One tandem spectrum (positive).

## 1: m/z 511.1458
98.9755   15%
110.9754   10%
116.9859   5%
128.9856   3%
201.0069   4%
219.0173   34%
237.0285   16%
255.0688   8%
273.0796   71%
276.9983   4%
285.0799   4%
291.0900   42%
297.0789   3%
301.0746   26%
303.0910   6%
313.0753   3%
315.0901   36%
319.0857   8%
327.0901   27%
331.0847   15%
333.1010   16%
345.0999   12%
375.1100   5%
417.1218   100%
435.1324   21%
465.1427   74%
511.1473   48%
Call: Neutral losses: CH2O2 to 465.1427, C6H12O6 to 331.0847. No formula scored well. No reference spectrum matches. tR 2.7 min.

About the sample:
Organism: Stachytarpheta cayennensis
Acquired on: Q Exactive
This injection: method: C18 reverse phase, positive mode, Q Exactive; latitude and longitude as deposited: 21.63 N, 158.04 W; material: plant; extract: methanol-water (4:1)
Title: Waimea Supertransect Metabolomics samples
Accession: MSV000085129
